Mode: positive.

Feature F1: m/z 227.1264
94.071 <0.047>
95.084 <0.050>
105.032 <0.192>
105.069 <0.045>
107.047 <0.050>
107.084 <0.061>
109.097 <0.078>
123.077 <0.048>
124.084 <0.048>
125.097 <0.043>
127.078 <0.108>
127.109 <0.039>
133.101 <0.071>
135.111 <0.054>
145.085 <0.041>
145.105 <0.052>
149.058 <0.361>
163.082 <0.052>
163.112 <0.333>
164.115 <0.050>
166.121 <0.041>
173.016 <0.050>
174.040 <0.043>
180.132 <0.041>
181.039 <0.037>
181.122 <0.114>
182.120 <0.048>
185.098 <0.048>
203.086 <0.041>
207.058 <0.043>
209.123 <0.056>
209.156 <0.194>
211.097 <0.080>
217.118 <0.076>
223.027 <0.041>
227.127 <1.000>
Composition C12H19O4+; not identified further. This scan alone may not settle the call. Elutes at 3.5 min.

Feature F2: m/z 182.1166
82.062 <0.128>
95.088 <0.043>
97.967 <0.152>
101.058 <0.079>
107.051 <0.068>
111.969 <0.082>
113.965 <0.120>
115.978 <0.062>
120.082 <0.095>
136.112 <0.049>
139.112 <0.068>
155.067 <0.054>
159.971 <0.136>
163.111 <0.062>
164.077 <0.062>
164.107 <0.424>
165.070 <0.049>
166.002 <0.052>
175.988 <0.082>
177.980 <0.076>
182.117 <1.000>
C10H16NO2+; most likely C10H15NO2 as [M+H]+. No structure assigned. Elutes at 3.5 min.

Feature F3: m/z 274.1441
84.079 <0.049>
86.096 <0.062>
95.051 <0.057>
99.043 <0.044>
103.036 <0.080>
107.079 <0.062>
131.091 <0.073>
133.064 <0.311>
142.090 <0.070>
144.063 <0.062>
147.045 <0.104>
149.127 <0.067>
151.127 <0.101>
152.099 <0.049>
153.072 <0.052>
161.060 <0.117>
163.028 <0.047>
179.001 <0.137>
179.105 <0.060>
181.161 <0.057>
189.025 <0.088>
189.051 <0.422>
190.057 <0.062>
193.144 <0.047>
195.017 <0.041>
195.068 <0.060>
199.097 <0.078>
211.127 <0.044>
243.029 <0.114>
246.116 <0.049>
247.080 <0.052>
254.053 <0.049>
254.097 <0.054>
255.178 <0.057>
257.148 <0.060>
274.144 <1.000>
Composition C16H20NO3+; not identified further. This scan alone may not settle the call. Elutes at 3.7 min.

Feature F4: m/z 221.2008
95.084 <0.066>
111.078 <0.056>
118.999 <0.056>
124.054 <0.072>
124.079 <0.097>
135.096 <0.078>
137.927 <0.075>
150.125 <0.056>
151.912 <0.081>
152.143 <0.059> "C10H18N+ (C4H7N lost)"
161.136 <0.056>
175.064 <0.059>
204.173 <1.000> "C14H22N+ (NH3 lost)"
205.176 <0.094>
215.016 <0.072>
219.021 <0.078>
221.203 <0.491> "precursor"
C14H25N2+; most likely C14H24N2 as [M+H]+. No structure assigned. Estimated probability 0.81. Elutes at 3.7 min.

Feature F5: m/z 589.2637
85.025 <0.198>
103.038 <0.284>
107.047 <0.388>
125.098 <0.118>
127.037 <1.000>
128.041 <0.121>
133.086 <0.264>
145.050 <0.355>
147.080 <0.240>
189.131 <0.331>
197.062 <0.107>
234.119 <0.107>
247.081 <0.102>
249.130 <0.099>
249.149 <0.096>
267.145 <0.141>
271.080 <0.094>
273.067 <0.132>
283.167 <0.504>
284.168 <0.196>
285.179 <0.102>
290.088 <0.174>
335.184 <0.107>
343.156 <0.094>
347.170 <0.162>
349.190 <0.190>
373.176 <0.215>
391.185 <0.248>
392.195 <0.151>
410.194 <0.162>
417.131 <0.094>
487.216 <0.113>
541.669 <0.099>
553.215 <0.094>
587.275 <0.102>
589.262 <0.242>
Composition C31H41O11+; not identified further. This scan alone may not settle the call. Some main peaks are unassigned, so the spectrum may be mixed. Elutes at 3.7 min.

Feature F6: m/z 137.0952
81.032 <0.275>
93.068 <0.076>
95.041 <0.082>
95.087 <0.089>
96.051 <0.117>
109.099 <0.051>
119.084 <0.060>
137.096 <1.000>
Best ion formula, uncertain: C9H13O+. This scan alone may not settle the call. Elutes at 4.2 min.

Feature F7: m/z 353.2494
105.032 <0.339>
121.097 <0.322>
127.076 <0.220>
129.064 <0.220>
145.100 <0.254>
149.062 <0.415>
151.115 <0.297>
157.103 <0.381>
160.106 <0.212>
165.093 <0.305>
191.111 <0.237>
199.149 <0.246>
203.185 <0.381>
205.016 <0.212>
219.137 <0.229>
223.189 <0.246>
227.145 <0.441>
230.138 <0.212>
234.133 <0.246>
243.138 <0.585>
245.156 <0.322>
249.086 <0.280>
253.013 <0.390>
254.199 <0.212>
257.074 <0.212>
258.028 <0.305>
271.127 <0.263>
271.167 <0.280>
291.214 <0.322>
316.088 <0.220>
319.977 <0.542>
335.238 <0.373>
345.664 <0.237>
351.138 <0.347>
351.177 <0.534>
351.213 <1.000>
Losses from the precursor: H2O to 335.238. Small ions: 145.100 C11H13+. Elutes at 4.2 min.

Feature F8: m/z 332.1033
105.033 <0.063> "C7H5O+"
140.013 <0.179>
149.058 <1.000> "C7H7N3O+•"
150.055 <0.046> "C8H8NO2+ (C8H10N2OS lost)"
177.026 <0.214>
330.125 <0.041>
332.105 <0.279> "precursor"
C16H18N3O3S+; most likely C16H17N3O3S as [M+H]+. No structure assigned. This scan alone may not settle the call. Estimated probability 0.74. Elutes at 4.4 min.

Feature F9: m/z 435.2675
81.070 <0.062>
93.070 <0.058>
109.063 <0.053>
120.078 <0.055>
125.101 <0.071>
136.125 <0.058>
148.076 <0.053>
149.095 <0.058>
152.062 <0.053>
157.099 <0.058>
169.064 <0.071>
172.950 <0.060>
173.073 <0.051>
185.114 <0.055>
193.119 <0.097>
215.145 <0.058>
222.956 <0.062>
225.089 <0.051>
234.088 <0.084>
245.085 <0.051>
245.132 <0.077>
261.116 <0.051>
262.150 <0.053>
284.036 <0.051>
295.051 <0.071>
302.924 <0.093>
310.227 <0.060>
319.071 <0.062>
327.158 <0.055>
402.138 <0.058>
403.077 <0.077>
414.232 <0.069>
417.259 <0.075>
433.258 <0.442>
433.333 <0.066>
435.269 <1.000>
Small ions: 93.070 C7H9+, 81.070 C6H9+. Elutes at 4.4 min.

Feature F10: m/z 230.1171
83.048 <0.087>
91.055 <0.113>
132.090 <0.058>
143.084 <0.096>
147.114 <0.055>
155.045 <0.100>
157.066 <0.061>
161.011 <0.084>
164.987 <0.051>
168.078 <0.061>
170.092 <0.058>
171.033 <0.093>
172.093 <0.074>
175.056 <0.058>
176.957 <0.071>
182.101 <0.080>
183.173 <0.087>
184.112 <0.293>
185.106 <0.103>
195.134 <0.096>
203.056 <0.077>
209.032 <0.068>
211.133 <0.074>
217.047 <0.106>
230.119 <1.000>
Losses from the precursor: CH2O2 to 184.112. Elutes at 4.5 min.

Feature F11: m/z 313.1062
105.032 <0.140>
147.043 <0.159> "C9H7O2+ (C9H10O3 lost)"
149.059 <1.000> "C9H9O2+ (C9H8O3 lost)"
150.061 <0.040>
311.148 <0.048>
C18H17O5+; most likely C18H16O5 as [M+H]+. No structure assigned. Estimated probability 0.84. Elutes at 4.8 min.

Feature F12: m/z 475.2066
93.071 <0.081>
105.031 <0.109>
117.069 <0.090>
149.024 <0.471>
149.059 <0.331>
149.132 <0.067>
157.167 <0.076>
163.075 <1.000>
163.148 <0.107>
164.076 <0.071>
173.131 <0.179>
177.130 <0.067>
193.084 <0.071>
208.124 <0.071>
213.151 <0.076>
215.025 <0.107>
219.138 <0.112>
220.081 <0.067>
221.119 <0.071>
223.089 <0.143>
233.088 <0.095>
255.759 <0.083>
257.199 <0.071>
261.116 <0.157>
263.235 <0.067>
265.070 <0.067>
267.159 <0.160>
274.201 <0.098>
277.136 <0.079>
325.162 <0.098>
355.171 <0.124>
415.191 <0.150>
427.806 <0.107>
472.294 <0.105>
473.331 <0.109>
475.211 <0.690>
Small ions: 173.131 C13H17+, 163.148 C12H19+, 149.132 C11H17+, 117.069 C9H9+. Elutes at 5.0 min.

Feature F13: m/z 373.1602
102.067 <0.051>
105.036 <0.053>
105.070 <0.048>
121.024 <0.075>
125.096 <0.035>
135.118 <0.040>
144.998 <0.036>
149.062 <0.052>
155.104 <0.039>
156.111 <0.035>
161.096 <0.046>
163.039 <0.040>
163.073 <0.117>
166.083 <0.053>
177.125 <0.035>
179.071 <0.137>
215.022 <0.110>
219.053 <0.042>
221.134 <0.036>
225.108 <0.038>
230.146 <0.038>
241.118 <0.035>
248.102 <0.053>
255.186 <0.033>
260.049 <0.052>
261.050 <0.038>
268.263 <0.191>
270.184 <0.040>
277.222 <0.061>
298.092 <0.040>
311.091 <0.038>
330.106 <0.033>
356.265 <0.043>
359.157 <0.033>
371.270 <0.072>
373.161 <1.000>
Best ion formula, uncertain: C19H26NaO6+. This scan alone may not settle the call. Elutes at 5.1 min.

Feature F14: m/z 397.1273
89.057 <0.046>
97.027 <0.053>
105.031 <0.190> "C5H6NaO+"
119.085 <0.043> "C9H11+"
127.109 <0.077>
149.059 <0.197> "C9H9O2+"
151.112 <0.042> "C10H15O+"
163.073 <0.248> "C8H12NaO2+"
170.969 <0.050>
229.054 <0.045>
231.061 <0.176> "C11H12NaO4+ (C9H10O3 lost)"
243.199 <0.043>
245.078 <1.000> "C12H14NaO4+ (C8H8O3 lost)"
246.083 <0.185>
282.091 <0.081>
285.118 <0.043>
291.203 <0.042>
379.118 <0.046>
379.308 <0.160>
395.105 <0.131>
395.160 <0.067>
395.216 <0.057>
395.290 <0.072>
397.129 <0.386> "precursor"
Best ion formula, uncertain: C20H22NaO7+. This scan alone may not settle the call. Estimated probability 0.78. Elutes at 5.5 min.

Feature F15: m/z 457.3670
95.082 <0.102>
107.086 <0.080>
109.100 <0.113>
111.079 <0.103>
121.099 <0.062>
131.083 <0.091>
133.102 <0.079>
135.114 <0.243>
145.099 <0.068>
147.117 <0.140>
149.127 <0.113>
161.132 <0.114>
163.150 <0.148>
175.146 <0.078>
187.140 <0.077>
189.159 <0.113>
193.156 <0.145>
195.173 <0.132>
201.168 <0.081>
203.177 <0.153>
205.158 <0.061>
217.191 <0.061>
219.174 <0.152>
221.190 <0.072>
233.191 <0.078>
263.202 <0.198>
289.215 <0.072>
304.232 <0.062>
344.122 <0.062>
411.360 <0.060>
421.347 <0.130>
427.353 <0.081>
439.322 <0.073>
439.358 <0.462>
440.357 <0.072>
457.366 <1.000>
Composition C30H49O3+; not identified further. This scan alone may not settle the call. Elutes at 5.6 min.

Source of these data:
Sample origin: Homo sapiens
Mass spectrometer: maXis
Material: feces
Project: Danone fermentation study
